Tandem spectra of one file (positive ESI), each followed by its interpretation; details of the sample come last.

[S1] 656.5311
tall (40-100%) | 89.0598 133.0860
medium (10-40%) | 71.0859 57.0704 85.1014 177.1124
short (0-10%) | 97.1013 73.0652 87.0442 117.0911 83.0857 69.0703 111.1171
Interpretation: [M+NH4]+ of C34H70O10; probably CCCCCCCCCCCCCCCCOCCOCCOCCOCCOCCOCCOCCOCCOCCO or a near isomer. Likely class: Organooxygen compounds. Estimated probability 0.71. Elutes at 171 s.
Peak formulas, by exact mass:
- m/z 57.0704 C4H9+
- m/z 69.0703 C5H9+
- m/z 71.0859 C5H11+
- m/z 73.0652 C4H9O+
- m/z 83.0857 C6H11+
- m/z 85.1014 C6H13+
- m/z 87.0442 C4H7O2+
- m/z 97.1013 C7H13+
- m/z 117.0911 C6H13O2+
Ranked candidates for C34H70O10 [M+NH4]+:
- CCCCCCCCCCCCCCCCOCCOCCOCCOCCOCCOCCOCCOCCOCCO 0.71
- something else 0.29

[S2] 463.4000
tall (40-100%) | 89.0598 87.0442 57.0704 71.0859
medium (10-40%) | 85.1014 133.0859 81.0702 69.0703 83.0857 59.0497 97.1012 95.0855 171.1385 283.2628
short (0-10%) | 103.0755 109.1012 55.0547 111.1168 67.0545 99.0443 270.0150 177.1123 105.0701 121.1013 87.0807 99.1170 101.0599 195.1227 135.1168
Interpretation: [M+H]+ of C26H54O6; a weak lead is 2-[2-[2-[2-(2-hexadecoxyethoxy)ethoxy]ethoxy]ethoxy]ethanol, CCCCCCCCCCCCCCCCOCCOCCOCCOCCOCCO or something close to it. Likely class: Organooxygen compounds. Estimated probability 0.51. Elutes at 174 s.
Peak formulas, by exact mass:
- m/z 55.0547 C4H7+
- m/z 57.0704 C4H9+
- m/z 59.0497 C3H7O+
- m/z 67.0545 C5H7+
- m/z 69.0703 C5H9+
- m/z 71.0859 C5H11+
- m/z 81.0702 C6H9+
- m/z 83.0857 C6H11+
- m/z 85.1014 C6H13+
- m/z 87.0442 C4H7O2+
- m/z 95.0855 C7H11+
- m/z 97.1012 C7H13+
- m/z 99.0443 C5H7O2+
- m/z 103.0755 C5H11O2+
- m/z 109.1012 C8H13+
- m/z 111.1168 C8H15+
- m/z 171.1385 C10H19O2+
Ranked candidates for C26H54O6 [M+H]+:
- 2-[2-[2-[2-(2-hexadecoxyethoxy)ethoxy]ethoxy]ethoxy]ethanol, CCCCCCCCCCCCCCCCOCCOCCOCCOCCOCCO 0.38
- something else 0.62

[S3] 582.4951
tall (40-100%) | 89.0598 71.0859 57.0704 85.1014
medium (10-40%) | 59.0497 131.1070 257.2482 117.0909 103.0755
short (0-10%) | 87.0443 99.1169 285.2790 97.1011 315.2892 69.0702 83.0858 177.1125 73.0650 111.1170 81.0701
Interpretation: Likely formula C31H64O8 ([M+NH4]+, ion C31H68NO8+). Likely class: Organooxygen compounds. Estimated probability 0.98. Elutes at 174 s.
Peak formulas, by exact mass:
- m/z 57.0704 C4H9+
- m/z 59.0497 C3H7O+
- m/z 69.0702 C5H9+
- m/z 71.0859 C5H11+
- m/z 73.0650 C4H9O+
- m/z 83.0858 C6H11+
- m/z 85.1014 C6H13+
- m/z 87.0443 C4H7O2+
- m/z 97.1011 C7H13+
- m/z 99.1169 C7H15+
- m/z 103.0755 C5H11O2+
- m/z 111.1170 C8H15+
- m/z 117.0909 C6H13O2+
- m/z 131.1070 C7H15O2+
- m/z 257.2482 C16H33O2+
- m/z 285.2790 C18H37O2+
- m/z 315.2892 C19H39O3+
Ranked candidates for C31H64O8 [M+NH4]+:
- CCCCCCCCCCCCOCC(C)OCC(C)OCC(C)OCC(C)OCC(C)OCCOCCO 0.09
- CCCCCCCCCCCCCOCC(C)OCC(C)OCC(C)OCC(C)OCCOCCOCCO 0.04
- something else 0.87

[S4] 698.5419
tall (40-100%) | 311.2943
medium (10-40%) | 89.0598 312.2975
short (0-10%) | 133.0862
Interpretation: [M+NH4]+ of C36H72O11; probably CCCCCCCCCCCCCCCCCC(=O)OCCOCCOCCOCCOCCOCCOCCOCCOCCO or a near isomer. Likely class: Fatty Acyls. Estimated probability 0.74. Elutes at 175 s.
Peak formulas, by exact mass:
- m/z 89.0598 C4H9O2+
- m/z 133.0862 C6H13O3+
- m/z 311.2943 C20H39O2+
Ranked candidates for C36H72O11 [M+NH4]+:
- CCCCCCCCCCCCCCCCCC(=O)OCCOCCOCCOCCOCCOCCOCCOCCOCCO 0.74
- something else 0.26

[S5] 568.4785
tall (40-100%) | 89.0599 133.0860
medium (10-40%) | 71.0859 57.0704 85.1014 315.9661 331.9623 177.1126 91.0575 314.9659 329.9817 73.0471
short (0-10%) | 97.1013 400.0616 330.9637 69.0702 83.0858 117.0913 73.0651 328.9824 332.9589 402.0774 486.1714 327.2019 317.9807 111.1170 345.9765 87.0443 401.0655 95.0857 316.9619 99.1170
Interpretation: [M+NH4]+ of C30H62O8; a weak lead is CCCCCCCCCCCCCCCCOCCOCCOCCOCCOCCOCCOCCO or something close to it. Likely class: Organooxygen compounds. Estimated probability 0.62. Elutes at 173 s.
Peak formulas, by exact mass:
- m/z 57.0704 C4H9+
- m/z 69.0702 C5H9+
- m/z 71.0859 C5H11+
- m/z 73.0651 C4H9O+
- m/z 83.0858 C6H11+
- m/z 85.1014 C6H13+
- m/z 87.0443 C4H7O2+
- m/z 97.1013 C7H13+
- m/z 111.1170 C8H15+
- m/z 117.0913 C6H13O2+
- m/z 327.2019 C14H31O8+
Ranked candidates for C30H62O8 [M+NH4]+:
- CCCCCCCCCCCCCCCCOCCOCCOCCOCCOCCOCCOCCO 0.62
- something else 0.38

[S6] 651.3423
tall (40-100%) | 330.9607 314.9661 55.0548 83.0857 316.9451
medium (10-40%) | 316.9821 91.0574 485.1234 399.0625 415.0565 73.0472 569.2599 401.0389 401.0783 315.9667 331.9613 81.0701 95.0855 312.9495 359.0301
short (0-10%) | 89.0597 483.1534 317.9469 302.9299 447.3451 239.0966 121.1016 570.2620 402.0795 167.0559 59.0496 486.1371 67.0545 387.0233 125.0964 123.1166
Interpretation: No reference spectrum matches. No confident formula. By mass alone: 95.0855 C7H11+, 89.0597 C4H9O2+, 83.0857 C6H11+, 81.0701 C6H9+, 55.0548 C4H7+. Elutes at 178 s.

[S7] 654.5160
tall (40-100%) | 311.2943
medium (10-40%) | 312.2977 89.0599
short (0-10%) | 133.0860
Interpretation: [M+NH4]+ of C34H68O10; probably CCCCCCCCCCCCCCCCCC(=O)OCCOCCOCCOCCOCCOCCOCCOCCO or a near isomer. Likely class: Fatty Acyls. Estimated probability 0.74. Elutes at 175 s.
Peak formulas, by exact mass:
- m/z 311.2943 C20H39O2+
Ranked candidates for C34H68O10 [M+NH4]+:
- CCCCCCCCCCCCCCCCCC(=O)OCCOCCOCCOCCOCCOCCOCCOCCO 0.74
- something else 0.26

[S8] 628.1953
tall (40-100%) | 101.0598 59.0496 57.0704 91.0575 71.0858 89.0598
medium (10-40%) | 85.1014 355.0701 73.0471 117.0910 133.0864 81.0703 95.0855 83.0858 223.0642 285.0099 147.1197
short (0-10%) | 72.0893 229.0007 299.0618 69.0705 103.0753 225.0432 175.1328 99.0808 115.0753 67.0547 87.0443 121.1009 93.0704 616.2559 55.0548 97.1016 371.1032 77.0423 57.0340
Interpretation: Likely siloxane background ion. This scan alone may not settle the call. Estimated probability 0.93. Elutes at 172 s.

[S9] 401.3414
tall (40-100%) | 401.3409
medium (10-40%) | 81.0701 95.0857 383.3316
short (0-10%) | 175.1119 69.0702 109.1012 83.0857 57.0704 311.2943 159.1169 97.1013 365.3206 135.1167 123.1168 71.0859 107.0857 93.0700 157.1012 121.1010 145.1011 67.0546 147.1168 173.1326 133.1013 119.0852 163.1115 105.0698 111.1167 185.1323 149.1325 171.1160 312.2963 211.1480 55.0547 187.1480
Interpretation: [M+H]+ of C27H44O2; probably 7-Oxocholesterol, CC(C)CCCC(C)C1CCC2C3C(=O)C=C4CC(O)CCC4(C)C3CCC12C or a near isomer. Likely class: Steroids and steroid derivatives. Estimated probability 0.76. Elutes at 177 s.
Peak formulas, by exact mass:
- m/z 55.0547 C4H7+
- m/z 57.0704 C4H9+
- m/z 67.0546 C5H7+
- m/z 69.0702 C5H9+
- m/z 71.0859 C5H11+
- m/z 81.0701 C6H9+
- m/z 83.0857 C6H11+
- m/z 93.0700 C7H9+
- m/z 95.0857 C7H11+
- m/z 97.1013 C7H13+
- m/z 105.0698 C8H9+
- m/z 107.0857 C8H11+
- m/z 109.1012 C8H13+
- m/z 111.1167 C8H15+
- m/z 119.0852 C9H11+
- m/z 121.1010 C9H13+
- m/z 123.1168 C9H15+
- m/z 133.1013 C10H13+
- m/z 135.1167 C10H15+
- m/z 145.1011 C11H13+
- m/z 147.1168 C11H15+
- m/z 149.1325 C11H17+
- m/z 157.1012 C12H13+
- m/z 159.1169 C12H15+
- m/z 163.1115 C11H15O+
- m/z 171.1160 C13H15+
- m/z 173.1326 C13H17+
- m/z 175.1119 C12H15O+
- m/z 185.1323 C14H17+
- m/z 187.1480 C14H19+
- m/z 211.1480 C16H19+ (loss of C11H26O2)
- m/z 311.2943 C20H39O2+ (loss of C7H6)
- m/z 365.3206 C27H41+ (loss of 2 H2O)
- m/z 383.3316 C27H43O+ (loss of H2O)
- m/z 401.3409 precursor
Ranked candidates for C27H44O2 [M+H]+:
- 7-Oxocholesterol, CC(C)CCCC(C)C1CCC2C3C(=O)C=C4CC(O)CCC4(C)C3CCC12C 0.35
- CC(C)CCCC(C)C1CCC2C3C(=O)C4OC45CCCCC5(C)C3CCC12C 0.06
- CC(C)CCCC(C)C1CCC2C3C(C=O)=C4CC(O)CCC4(C)C3CCC12C 0.04
- CC(C)CCCC(C)C1CCC2C3C(=O)C=C4CCCC(O)C4(C)C3CCC12C 0.04
- CC(C)CCCC(C)C1CCC2C3=C(CCC21C)C1(C)CCC(O)CC1C(=O)C3 (in silico) 0.03
- something else 0.48

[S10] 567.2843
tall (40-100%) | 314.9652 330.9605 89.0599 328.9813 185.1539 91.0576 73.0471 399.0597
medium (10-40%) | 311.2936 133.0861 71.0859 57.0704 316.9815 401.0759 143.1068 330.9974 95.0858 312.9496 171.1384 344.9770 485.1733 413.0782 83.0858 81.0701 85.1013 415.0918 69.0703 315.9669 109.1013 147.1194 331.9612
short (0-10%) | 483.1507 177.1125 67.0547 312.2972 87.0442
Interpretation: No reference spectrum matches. No confident formula. By mass alone: 171.1384 C10H19O2+, 143.1068 C8H15O2+, 133.0861 C6H13O3+, 109.1013 C8H13+, 95.0858 C7H11+, 89.0599 C4H9O2+, 87.0442 C4H7O2+, 85.1013 C6H13+, 83.0858 C6H11+, 81.0701 C6H9+, 71.0859 C5H11+, 69.0703 C5H9+, 67.0547 C5H7+, 57.0704 C4H9+. Elutes at 173 s.

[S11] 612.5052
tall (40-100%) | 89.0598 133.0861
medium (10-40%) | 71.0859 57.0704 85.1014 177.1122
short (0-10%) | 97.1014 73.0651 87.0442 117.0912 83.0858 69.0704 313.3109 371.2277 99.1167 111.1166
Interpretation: [M+NH4]+ of C32H66O9; a weak lead is CCCCCCCCCCCCOCCOCCOCCOCCOCCOCCOCCOCCOCCCC or something close to it. Likely class: Organooxygen compounds. Estimated probability 0.64. Elutes at 172 s.
Peak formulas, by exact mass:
- m/z 57.0704 C4H9+
- m/z 69.0704 C5H9+
- m/z 71.0859 C5H11+
- m/z 73.0651 C4H9O+
- m/z 83.0858 C6H11+
- m/z 85.1014 C6H13+
- m/z 87.0442 C4H7O2+
- m/z 97.1014 C7H13+
- m/z 117.0912 C6H13O2+
Ranked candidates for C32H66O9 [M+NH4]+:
- CCCCCCCCCCCCOCCOCCOCCOCCOCCOCCOCCOCCOCCCC 0.64
- CCCCCCCCCCCCCCCCOCCOCCOCCOCCOCCOCCOCCOCCO 0.04
- something else 0.32

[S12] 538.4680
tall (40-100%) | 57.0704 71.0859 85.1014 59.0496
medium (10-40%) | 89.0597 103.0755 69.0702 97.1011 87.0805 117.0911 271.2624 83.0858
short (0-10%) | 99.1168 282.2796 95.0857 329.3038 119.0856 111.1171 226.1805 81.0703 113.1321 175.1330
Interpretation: [M+NH4]+ of C29H60O7; a weak lead is CCCCCCCCCCCCCOCC(C)OCC(C)OCC(C)OCC(C)OCCOCCO or something close to it. Likely class: Organooxygen compounds. Estimated probability 0.51. Elutes at 176 s.
Peak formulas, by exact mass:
- m/z 57.0704 C4H9+
- m/z 59.0496 C3H7O+
- m/z 69.0702 C5H9+
- m/z 71.0859 C5H11+
- m/z 81.0703 C6H9+
- m/z 83.0858 C6H11+
- m/z 85.1014 C6H13+
- m/z 87.0805 C5H11O+
- m/z 95.0857 C7H11+
- m/z 97.1011 C7H13+
- m/z 99.1168 C7H15+
- m/z 103.0755 C5H11O2+
- m/z 111.1171 C8H15+
- m/z 113.1321 C8H17+
- m/z 117.0911 C6H13O2+
- m/z 119.0856 C9H11+
- m/z 226.1805 C13H24NO2+
- m/z 271.2624 C17H35O2+
- m/z 282.2796 C18H36NO+

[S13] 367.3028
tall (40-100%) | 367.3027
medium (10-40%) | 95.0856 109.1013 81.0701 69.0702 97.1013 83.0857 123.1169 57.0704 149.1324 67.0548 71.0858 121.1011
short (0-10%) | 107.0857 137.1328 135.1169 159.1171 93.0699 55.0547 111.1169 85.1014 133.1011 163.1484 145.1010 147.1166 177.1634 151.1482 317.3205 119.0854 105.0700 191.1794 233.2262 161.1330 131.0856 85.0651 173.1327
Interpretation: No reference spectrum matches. Candidate ion formulas, none certain: C23H43OS+ (score 0.50, explains 100%). By mass alone: 163.1484 C12H19+, 161.1330 C12H17+, 159.1171 C12H15+, 151.1482 C11H19+, 149.1324 C11H17+, 147.1166 C11H15+, 145.1010 C11H13+, 137.1328 C10H17+, 135.1169 C10H15+, 133.1011 C10H13+, 131.0856 C10H11+, 123.1169 C9H15+, 121.1011 C9H13+, 119.0854 C9H11+, 111.1169 C8H15+, 109.1013 C8H13+, 107.0857 C8H11+, 105.0700 C8H9+, 97.1013 C7H13+, 95.0856 C7H11+, 93.0699 C7H9+, 85.1014 C6H13+, 83.0857 C6H11+, 81.0701 C6H9+, 71.0858 C5H11+, 69.0702 C5H9+, 67.0548 C5H7+, 57.0704 C4H9+, 55.0547 C4H7+. Elutes at 179 s.

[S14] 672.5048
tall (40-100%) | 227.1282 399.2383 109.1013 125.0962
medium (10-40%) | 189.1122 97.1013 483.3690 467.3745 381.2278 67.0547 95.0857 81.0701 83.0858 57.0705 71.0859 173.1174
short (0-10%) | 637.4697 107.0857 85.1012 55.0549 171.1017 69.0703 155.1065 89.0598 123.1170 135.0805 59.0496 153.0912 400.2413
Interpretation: Ion formula probably C37H70NO9+. Elutes at 178 s.
Peak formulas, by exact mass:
- m/z 55.0549 C4H7+
- m/z 57.0705 C4H9+
- m/z 67.0547 C5H7+
- m/z 69.0703 C5H9+
- m/z 71.0859 C5H11+
- m/z 81.0701 C6H9+
- m/z 83.0858 C6H11+
- m/z 85.1012 C6H13+
- m/z 95.0857 C7H11+
- m/z 97.1013 C7H13+
- m/z 107.0857 C8H11+
- m/z 109.1013 C8H13+
- m/z 125.0962 C8H13O+
- m/z 155.1065 C9H15O2+
- m/z 171.1017 C9H15O3+
- m/z 173.1174 C9H17O3+
- m/z 189.1122 C9H17O4+
- m/z 227.1282 C12H19O4+
- m/z 399.2383 C21H35O7+
- m/z 467.3745 C28H51O5+
- m/z 483.3690 C28H51O6+ (loss of C9H19NO3)
- m/z 637.4697 C37H65O8+ (loss of H2O + NH3)

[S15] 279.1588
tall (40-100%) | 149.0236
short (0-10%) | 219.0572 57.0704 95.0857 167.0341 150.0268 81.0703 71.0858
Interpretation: [M+H]+ of C16H22O4; a weak lead is Dibutyl phthalate, CCCCOC(=O)c1ccccc1C(=O)OCCCC or something close to it. Likely class: Benzene and substituted derivatives. Estimated probability 0.66. Elutes at 177 s.
Peak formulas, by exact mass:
- m/z 57.0704 C4H9+
- m/z 95.0857 C7H11+ (loss of C9H12O4)
- m/z 149.0236 C8H5O3+ (loss of C8H18O)
- m/z 167.0341 C8H7O4+ (loss of C8H16)
Ranked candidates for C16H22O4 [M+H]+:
- Dibutyl phthalate, CCCCOC(=O)c1ccccc1C(=O)OCCCC 0.66
- Diisobutyl phthalate, CC(C)COC(=O)c1ccccc1C(=O)OCC(C)C 0.08
- something else 0.26

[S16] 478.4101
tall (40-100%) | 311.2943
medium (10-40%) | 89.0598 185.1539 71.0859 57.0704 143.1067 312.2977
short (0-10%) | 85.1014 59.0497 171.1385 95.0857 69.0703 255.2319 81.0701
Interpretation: Likely formula C26H52O6 ([M+NH4]+, ion C26H56NO6+). Some main peaks are unassigned, so the spectrum may be mixed. Elutes at 176 s.

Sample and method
MS platform: Q Exactive
This injection: run type: blank
Title: ABX 3D Mouse Plates 22-28
MassIVE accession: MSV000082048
